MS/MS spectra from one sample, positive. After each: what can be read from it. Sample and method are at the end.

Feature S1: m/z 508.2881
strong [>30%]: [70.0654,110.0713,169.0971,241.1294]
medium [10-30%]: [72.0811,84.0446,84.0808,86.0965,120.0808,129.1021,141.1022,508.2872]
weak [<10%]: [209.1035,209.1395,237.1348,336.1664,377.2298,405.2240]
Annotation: Fragments with one fitting formula: 169.0971 C8H13N2O2+, 141.1022 C7H13N2O+, 129.1021 C6H13N2O+, 120.0808 C8H10N+, 110.0713 C5H8N3+, 86.0965 C5H12N+, 84.0808 C5H10N+, 84.0446 C4H6NO+, 72.0811 C4H10N+, 70.0654 C4H8N+. No formula scored well. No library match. It comes off at 2.5 min.

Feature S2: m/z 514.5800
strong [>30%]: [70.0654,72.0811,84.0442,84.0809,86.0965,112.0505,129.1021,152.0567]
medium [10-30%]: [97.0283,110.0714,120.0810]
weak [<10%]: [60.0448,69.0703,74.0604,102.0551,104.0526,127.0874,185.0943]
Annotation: Fragments with one fitting formula: 129.1021 C6H13N2O+, 120.0810 C8H10N+, 112.0505 C4H6N3O+, 110.0714 C5H8N3+, 102.0551 C4H8NO2+, 97.0283 C5H5O2+, 86.0965 C5H12N+, 84.0809 C5H10N+, 84.0442 C4H6NO+, 74.0604 C3H8NO+, 72.0811 C4H10N+, 70.0654 C4H8N+, 69.0703 C5H9+, 60.0448 C2H6NO+. No formula scored well. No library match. It comes off at 3.2 min.

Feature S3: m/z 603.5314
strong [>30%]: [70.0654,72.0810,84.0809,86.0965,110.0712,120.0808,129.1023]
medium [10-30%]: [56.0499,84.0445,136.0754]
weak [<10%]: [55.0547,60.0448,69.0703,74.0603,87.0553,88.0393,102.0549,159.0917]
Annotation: Fragments with one fitting formula: 159.0917 C10H11N2+, 136.0754 C8H10NO+, 129.1023 C6H13N2O+, 120.0808 C8H10N+, 110.0712 C5H8N3+, 102.0549 C4H8NO2+, 88.0393 C3H6NO2+, 87.0553 C3H7N2O+, 86.0965 C5H12N+, 84.0809 C5H10N+, 84.0445 C4H6NO+, 74.0603 C3H8NO+, 72.0810 C4H10N+, 70.0654 C4H8N+, 69.0703 C5H9+, 60.0448 C2H6NO+, 56.0499 C3H6N+, 55.0547 C4H7+. Candidate ion formulas, none certain: C34H71N2O6+ (94% of fragment height). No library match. It comes off at 3.2 min.

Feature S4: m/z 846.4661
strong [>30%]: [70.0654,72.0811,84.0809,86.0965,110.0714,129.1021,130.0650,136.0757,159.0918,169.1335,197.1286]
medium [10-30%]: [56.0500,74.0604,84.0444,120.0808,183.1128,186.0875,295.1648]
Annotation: Fragments with one fitting formula: 169.1335 C9H17N2O+, 159.0918 C10H11N2+, 136.0757 C8H10NO+, 130.0650 C9H8N+, 129.1021 C6H13N2O+, 120.0808 C8H10N+, 110.0714 C5H8N3+, 86.0965 C5H12N+, 84.0809 C5H10N+, 84.0444 C4H6NO+, 74.0604 C3H8NO+, 72.0811 C4H10N+, 70.0654 C4H8N+, 56.0500 C3H6N+. No formula scored well. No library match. It comes off at 3.2 min.

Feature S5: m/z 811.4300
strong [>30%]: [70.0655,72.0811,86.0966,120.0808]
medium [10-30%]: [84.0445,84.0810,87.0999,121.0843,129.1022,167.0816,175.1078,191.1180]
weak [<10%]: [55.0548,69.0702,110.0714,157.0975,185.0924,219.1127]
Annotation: Ion C38H60N8NaO10+, likely [M+Na]+ of C38H60N8O10; structure open. Another ion of the same compound would help confirm this. It comes off at 3.5 min.
Peak assignments: 55.0548: C4H7+; 69.0702: C5H9+; 70.0655: C4H8N+; 72.0811: C4H10N+; 84.0445: C4H6NO+; 84.0810: C5H10N+; 86.0966: C5H12N+; 110.0714: C5H8N3+; 120.0808: C8H10N+; 129.1022: C6H13N2O+; 157.0975: C7H13N2O2+; 167.0816: C8H11N2O2+; 175.1078: C7H15N2O3+; 185.0924: C8H13N2O3+; 191.1180: C11H15N2O+; 219.1127: C12H15N2O2+

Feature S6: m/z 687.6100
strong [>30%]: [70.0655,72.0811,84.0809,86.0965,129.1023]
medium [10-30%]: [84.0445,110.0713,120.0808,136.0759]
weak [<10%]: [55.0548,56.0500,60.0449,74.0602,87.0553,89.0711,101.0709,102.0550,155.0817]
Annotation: Fragments with one fitting formula: 136.0759 C8H10NO+, 129.1023 C6H13N2O+, 120.0808 C8H10N+, 110.0713 C5H8N3+, 102.0550 C4H8NO2+, 101.0709 C4H9N2O+, 89.0711 C3H9N2O+, 87.0553 C3H7N2O+, 86.0965 C5H12N+, 84.0809 C5H10N+, 84.0445 C4H6NO+, 74.0602 C3H8NO+, 72.0811 C4H10N+, 70.0655 C4H8N+, 60.0449 C2H6NO+, 56.0500 C3H6N+, 55.0548 C4H7+. No formula scored well. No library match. It comes off at 3.5 min.

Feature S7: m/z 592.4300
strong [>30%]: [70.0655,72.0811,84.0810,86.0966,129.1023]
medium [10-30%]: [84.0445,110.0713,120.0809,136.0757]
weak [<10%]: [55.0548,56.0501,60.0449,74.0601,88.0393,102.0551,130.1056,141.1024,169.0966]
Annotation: Fragments with one fitting formula: 141.1024 C7H13N2O+, 136.0757 C8H10NO+, 129.1023 C6H13N2O+, 120.0809 C8H10N+, 110.0713 C5H8N3+, 102.0551 C4H8NO2+, 88.0393 C3H6NO2+, 86.0966 C5H12N+, 84.0810 C5H10N+, 84.0445 C4H6NO+, 74.0601 C3H8NO+, 72.0811 C4H10N+, 70.0655 C4H8N+, 60.0449 C2H6NO+, 55.0548 C4H7+. No formula scored well. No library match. It comes off at 3.6 min.

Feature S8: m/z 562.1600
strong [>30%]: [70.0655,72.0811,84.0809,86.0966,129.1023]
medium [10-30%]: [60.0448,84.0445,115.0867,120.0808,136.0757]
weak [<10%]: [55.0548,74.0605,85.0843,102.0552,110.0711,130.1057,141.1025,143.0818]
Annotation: Fragments with one fitting formula: 143.0818 C6H11N2O2+, 141.1025 C7H13N2O+, 136.0757 C8H10NO+, 129.1023 C6H13N2O+, 120.0808 C8H10N+, 115.0867 C5H11N2O+, 110.0711 C5H8N3+, 102.0552 C4H8NO2+, 86.0966 C5H12N+, 84.0809 C5H10N+, 84.0445 C4H6NO+, 74.0605 C3H8NO+, 72.0811 C4H10N+, 70.0655 C4H8N+, 60.0448 C2H6NO+, 55.0548 C4H7+. No formula scored well. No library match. It comes off at 3.7 min.

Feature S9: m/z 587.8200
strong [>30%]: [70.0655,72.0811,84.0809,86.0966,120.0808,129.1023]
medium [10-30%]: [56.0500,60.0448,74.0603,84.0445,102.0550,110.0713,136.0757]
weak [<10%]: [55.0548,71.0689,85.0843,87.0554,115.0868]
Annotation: Fragments with one fitting formula: 136.0757 C8H10NO+, 129.1023 C6H13N2O+, 120.0808 C8H10N+, 115.0868 C5H11N2O+, 110.0713 C5H8N3+, 102.0550 C4H8NO2+, 87.0554 C3H7N2O+, 86.0966 C5H12N+, 84.0809 C5H10N+, 84.0445 C4H6NO+, 74.0603 C3H8NO+, 72.0811 C4H10N+, 70.0655 C4H8N+, 60.0448 C2H6NO+, 56.0500 C3H6N+. No formula scored well. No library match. It comes off at 3.7 min.

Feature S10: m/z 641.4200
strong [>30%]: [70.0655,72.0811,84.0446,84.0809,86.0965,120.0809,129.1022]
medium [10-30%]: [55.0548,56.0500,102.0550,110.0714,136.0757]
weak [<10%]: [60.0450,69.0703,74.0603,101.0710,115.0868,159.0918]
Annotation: Fragments with one fitting formula: 159.0918 C10H11N2+, 136.0757 C8H10NO+, 129.1022 C6H13N2O+, 120.0809 C8H10N+, 115.0868 C5H11N2O+, 110.0714 C5H8N3+, 102.0550 C4H8NO2+, 101.0710 C4H9N2O+, 86.0965 C5H12N+, 84.0809 C5H10N+, 84.0446 C4H6NO+, 74.0603 C3H8NO+, 72.0811 C4H10N+, 70.0655 C4H8N+, 69.0703 C5H9+, 56.0500 C3H6N+, 55.0548 C4H7+. No formula scored well. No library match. It comes off at 3.7 min.

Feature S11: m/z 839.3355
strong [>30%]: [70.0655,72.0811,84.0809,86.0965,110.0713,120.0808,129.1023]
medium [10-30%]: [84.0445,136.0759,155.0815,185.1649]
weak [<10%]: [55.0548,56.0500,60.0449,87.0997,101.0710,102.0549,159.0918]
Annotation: Fragments with one fitting formula: 159.0918 C10H11N2+, 155.0815 C7H11N2O2+, 136.0759 C8H10NO+, 129.1023 C6H13N2O+, 120.0808 C8H10N+, 110.0713 C5H8N3+, 102.0549 C4H8NO2+, 101.0710 C4H9N2O+, 86.0965 C5H12N+, 84.0809 C5H10N+, 84.0445 C4H6NO+, 72.0811 C4H10N+, 70.0655 C4H8N+, 60.0449 C2H6NO+, 56.0500 C3H6N+, 55.0548 C4H7+. No formula scored well. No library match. It comes off at 3.9 min.

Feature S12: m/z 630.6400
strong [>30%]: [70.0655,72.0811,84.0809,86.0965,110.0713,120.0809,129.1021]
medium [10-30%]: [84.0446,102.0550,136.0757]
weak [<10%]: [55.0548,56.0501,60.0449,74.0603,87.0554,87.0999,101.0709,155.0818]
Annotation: Fragments with one fitting formula: 155.0818 C7H11N2O2+, 136.0757 C8H10NO+, 129.1021 C6H13N2O+, 120.0809 C8H10N+, 110.0713 C5H8N3+, 102.0550 C4H8NO2+, 101.0709 C4H9N2O+, 87.0554 C3H7N2O+, 86.0965 C5H12N+, 84.0809 C5H10N+, 84.0446 C4H6NO+, 74.0603 C3H8NO+, 72.0811 C4H10N+, 70.0655 C4H8N+, 60.0449 C2H6NO+, 55.0548 C4H7+. No formula scored well. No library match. It comes off at 3.9 min.

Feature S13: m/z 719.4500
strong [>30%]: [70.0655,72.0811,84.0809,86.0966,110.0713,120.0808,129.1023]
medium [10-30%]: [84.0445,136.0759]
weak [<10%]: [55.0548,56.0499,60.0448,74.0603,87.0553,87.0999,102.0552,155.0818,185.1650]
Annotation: Fragments with one fitting formula: 155.0818 C7H11N2O2+, 136.0759 C8H10NO+, 129.1023 C6H13N2O+, 120.0808 C8H10N+, 110.0713 C5H8N3+, 102.0552 C4H8NO2+, 87.0553 C3H7N2O+, 86.0966 C5H12N+, 84.0809 C5H10N+, 84.0445 C4H6NO+, 74.0603 C3H8NO+, 72.0811 C4H10N+, 70.0655 C4H8N+, 60.0448 C2H6NO+, 56.0499 C3H6N+. No formula scored well. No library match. It comes off at 3.9 min.

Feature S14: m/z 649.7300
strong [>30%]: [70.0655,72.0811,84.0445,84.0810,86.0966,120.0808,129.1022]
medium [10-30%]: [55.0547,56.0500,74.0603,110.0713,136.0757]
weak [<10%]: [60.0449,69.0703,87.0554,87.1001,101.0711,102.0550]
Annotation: Fragments with one fitting formula: 136.0757 C8H10NO+, 129.1022 C6H13N2O+, 120.0808 C8H10N+, 110.0713 C5H8N3+, 102.0550 C4H8NO2+, 101.0711 C4H9N2O+, 87.0554 C3H7N2O+, 86.0966 C5H12N+, 84.0810 C5H10N+, 84.0445 C4H6NO+, 74.0603 C3H8NO+, 72.0811 C4H10N+, 70.0655 C4H8N+, 69.0703 C5H9+, 60.0449 C2H6NO+, 56.0500 C3H6N+, 55.0547 C4H7+. No formula scored well. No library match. It comes off at 3.9 min.

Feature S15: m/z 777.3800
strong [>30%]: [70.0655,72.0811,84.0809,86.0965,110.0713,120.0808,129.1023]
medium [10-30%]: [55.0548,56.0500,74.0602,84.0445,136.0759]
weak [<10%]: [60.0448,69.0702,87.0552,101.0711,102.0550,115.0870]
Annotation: Fragments with one fitting formula: 136.0759 C8H10NO+, 129.1023 C6H13N2O+, 120.0808 C8H10N+, 115.0870 C5H11N2O+, 110.0713 C5H8N3+, 102.0550 C4H8NO2+, 101.0711 C4H9N2O+, 87.0552 C3H7N2O+, 86.0965 C5H12N+, 84.0809 C5H10N+, 84.0445 C4H6NO+, 74.0602 C3H8NO+, 72.0811 C4H10N+, 70.0655 C4H8N+, 69.0702 C5H9+, 60.0448 C2H6NO+, 56.0500 C3H6N+, 55.0548 C4H7+. No formula scored well. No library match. It comes off at 4.0 min.

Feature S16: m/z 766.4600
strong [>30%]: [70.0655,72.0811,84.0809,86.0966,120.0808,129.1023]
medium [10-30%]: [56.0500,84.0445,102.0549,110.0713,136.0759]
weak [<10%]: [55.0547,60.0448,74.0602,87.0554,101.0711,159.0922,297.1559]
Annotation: Fragments with one fitting formula: 159.0922 C10H11N2+, 136.0759 C8H10NO+, 129.1023 C6H13N2O+, 120.0808 C8H10N+, 110.0713 C5H8N3+, 102.0549 C4H8NO2+, 101.0711 C4H9N2O+, 87.0554 C3H7N2O+, 86.0966 C5H12N+, 84.0809 C5H10N+, 84.0445 C4H6NO+, 74.0602 C3H8NO+, 72.0811 C4H10N+, 70.0655 C4H8N+, 60.0448 C2H6NO+, 55.0547 C4H7+. No formula scored well. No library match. It comes off at 4.0 min.

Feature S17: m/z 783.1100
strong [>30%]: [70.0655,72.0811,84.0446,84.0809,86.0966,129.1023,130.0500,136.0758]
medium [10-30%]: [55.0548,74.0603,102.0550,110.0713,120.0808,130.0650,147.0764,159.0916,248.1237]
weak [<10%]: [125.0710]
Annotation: Fragments with one fitting formula: 159.0916 C10H11N2+, 147.0764 C5H11N2O3+, 136.0758 C8H10NO+, 130.0650 C9H8N+, 130.0500 C5H8NO3+, 129.1023 C6H13N2O+, 125.0710 C6H9N2O+, 120.0808 C8H10N+, 110.0713 C5H8N3+, 102.0550 C4H8NO2+, 86.0966 C5H12N+, 84.0809 C5H10N+, 84.0446 C4H6NO+, 74.0603 C3H8NO+, 72.0811 C4H10N+, 70.0655 C4H8N+, 55.0548 C4H7+. No formula scored well. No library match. It comes off at 4.1 min.

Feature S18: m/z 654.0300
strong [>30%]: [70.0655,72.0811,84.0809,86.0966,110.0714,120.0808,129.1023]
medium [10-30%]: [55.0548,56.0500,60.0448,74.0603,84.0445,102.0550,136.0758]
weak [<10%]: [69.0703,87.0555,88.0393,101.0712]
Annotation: Fragments with one fitting formula: 136.0758 C8H10NO+, 129.1023 C6H13N2O+, 120.0808 C8H10N+, 110.0714 C5H8N3+, 102.0550 C4H8NO2+, 101.0712 C4H9N2O+, 88.0393 C3H6NO2+, 87.0555 C3H7N2O+, 86.0966 C5H12N+, 84.0809 C5H10N+, 84.0445 C4H6NO+, 74.0603 C3H8NO+, 72.0811 C4H10N+, 70.0655 C4H8N+, 69.0703 C5H9+, 60.0448 C2H6NO+, 56.0500 C3H6N+, 55.0548 C4H7+. No formula scored well. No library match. It comes off at 4.1 min.

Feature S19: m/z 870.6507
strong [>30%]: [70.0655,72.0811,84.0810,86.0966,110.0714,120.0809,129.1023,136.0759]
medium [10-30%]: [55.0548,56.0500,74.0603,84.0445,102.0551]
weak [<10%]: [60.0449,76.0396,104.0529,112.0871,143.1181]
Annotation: Fragments with one fitting formula: 143.1181 C7H15N2O+, 136.0759 C8H10NO+, 129.1023 C6H13N2O+, 120.0809 C8H10N+, 112.0871 C5H10N3+, 110.0714 C5H8N3+, 102.0551 C4H8NO2+, 86.0966 C5H12N+, 84.0810 C5H10N+, 84.0445 C4H6NO+, 76.0396 C2H6NO2+, 74.0603 C3H8NO+, 72.0811 C4H10N+, 70.0655 C4H8N+, 60.0449 C2H6NO+, 56.0500 C3H6N+, 55.0548 C4H7+. No formula scored well. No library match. It comes off at 4.2 min.

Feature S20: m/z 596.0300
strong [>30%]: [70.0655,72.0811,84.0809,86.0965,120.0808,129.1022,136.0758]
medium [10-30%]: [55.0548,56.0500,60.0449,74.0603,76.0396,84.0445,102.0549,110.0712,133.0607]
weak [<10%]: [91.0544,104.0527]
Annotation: Fragments with one fitting formula: 136.0758 C8H10NO+, 129.1022 C6H13N2O+, 120.0808 C8H10N+, 110.0712 C5H8N3+, 102.0549 C4H8NO2+, 91.0544 C7H7+, 86.0965 C5H12N+, 84.0809 C5H10N+, 84.0445 C4H6NO+, 76.0396 C2H6NO2+, 74.0603 C3H8NO+, 72.0811 C4H10N+, 70.0655 C4H8N+, 60.0449 C2H6NO+, 56.0500 C3H6N+, 55.0548 C4H7+. No formula scored well. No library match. It comes off at 4.2 min.

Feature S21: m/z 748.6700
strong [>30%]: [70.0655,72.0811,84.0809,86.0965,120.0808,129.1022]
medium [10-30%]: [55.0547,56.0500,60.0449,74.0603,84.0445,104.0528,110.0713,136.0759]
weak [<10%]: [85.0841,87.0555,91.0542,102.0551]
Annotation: Fragments with one fitting formula: 136.0759 C8H10NO+, 129.1022 C6H13N2O+, 120.0808 C8H10N+, 110.0713 C5H8N3+, 102.0551 C4H8NO2+, 91.0542 C7H7+, 87.0555 C3H7N2O+, 86.0965 C5H12N+, 84.0809 C5H10N+, 84.0445 C4H6NO+, 74.0603 C3H8NO+, 72.0811 C4H10N+, 70.0655 C4H8N+, 60.0449 C2H6NO+, 56.0500 C3H6N+, 55.0547 C4H7+. No formula scored well. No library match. It comes off at 4.2 min.

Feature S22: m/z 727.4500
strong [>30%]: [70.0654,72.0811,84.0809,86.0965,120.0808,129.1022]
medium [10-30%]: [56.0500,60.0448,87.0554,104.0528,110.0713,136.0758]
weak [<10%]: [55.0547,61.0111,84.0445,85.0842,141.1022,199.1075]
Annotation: Fragments with one fitting formula: 141.1022 C7H13N2O+, 136.0758 C8H10NO+, 129.1022 C6H13N2O+, 120.0808 C8H10N+, 110.0713 C5H8N3+, 87.0554 C3H7N2O+, 86.0965 C5H12N+, 84.0809 C5H10N+, 84.0445 C4H6NO+, 72.0811 C4H10N+, 70.0654 C4H8N+, 60.0448 C2H6NO+, 56.0500 C3H6N+, 55.0547 C4H7+. No formula scored well. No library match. It comes off at 4.2 min.

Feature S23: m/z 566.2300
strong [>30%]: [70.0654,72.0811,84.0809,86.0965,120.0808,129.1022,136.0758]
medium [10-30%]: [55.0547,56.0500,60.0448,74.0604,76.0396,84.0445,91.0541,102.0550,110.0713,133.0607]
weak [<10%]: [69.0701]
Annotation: Fragments with one fitting formula: 136.0758 C8H10NO+, 129.1022 C6H13N2O+, 120.0808 C8H10N+, 110.0713 C5H8N3+, 102.0550 C4H8NO2+, 91.0541 C7H7+, 86.0965 C5H12N+, 84.0809 C5H10N+, 84.0445 C4H6NO+, 76.0396 C2H6NO2+, 74.0604 C3H8NO+, 72.0811 C4H10N+, 70.0654 C4H8N+, 69.0701 C5H9+, 60.0448 C2H6NO+, 56.0500 C3H6N+, 55.0547 C4H7+. Candidate ion formulas, none certain: C21H36N5O13+ (97% of fragment height). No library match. It comes off at 4.2 min.

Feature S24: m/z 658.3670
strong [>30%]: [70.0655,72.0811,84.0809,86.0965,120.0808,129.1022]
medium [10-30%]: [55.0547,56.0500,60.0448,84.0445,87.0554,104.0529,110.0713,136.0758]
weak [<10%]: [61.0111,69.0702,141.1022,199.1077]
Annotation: Fragments with one fitting formula: 141.1022 C7H13N2O+, 136.0758 C8H10NO+, 129.1022 C6H13N2O+, 120.0808 C8H10N+, 110.0713 C5H8N3+, 87.0554 C3H7N2O+, 86.0965 C5H12N+, 84.0809 C5H10N+, 84.0445 C4H6NO+, 72.0811 C4H10N+, 70.0655 C4H8N+, 69.0702 C5H9+, 60.0448 C2H6NO+, 56.0500 C3H6N+, 55.0547 C4H7+. No formula scored well. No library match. It comes off at 4.2 min.

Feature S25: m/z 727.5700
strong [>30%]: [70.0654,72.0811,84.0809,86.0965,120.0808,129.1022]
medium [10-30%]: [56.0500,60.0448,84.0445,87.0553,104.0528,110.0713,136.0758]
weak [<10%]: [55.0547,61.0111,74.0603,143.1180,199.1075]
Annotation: Fragments with one fitting formula: 143.1180 C7H15N2O+, 136.0758 C8H10NO+, 129.1022 C6H13N2O+, 120.0808 C8H10N+, 110.0713 C5H8N3+, 87.0553 C3H7N2O+, 86.0965 C5H12N+, 84.0809 C5H10N+, 84.0445 C4H6NO+, 74.0603 C3H8NO+, 72.0811 C4H10N+, 70.0654 C4H8N+, 60.0448 C2H6NO+, 56.0500 C3H6N+, 55.0547 C4H7+. No formula scored well. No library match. It comes off at 4.2 min.

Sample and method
Sample origin: Mus musculus
MS platform: Q Exactive
Study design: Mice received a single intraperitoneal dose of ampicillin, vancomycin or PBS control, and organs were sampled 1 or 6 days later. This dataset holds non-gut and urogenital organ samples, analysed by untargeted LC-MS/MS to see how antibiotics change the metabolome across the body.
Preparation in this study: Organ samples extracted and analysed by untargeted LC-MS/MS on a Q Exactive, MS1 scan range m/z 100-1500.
Sex: female
Material: spleen
Study: ABX 3D Mouse Plates 22-28
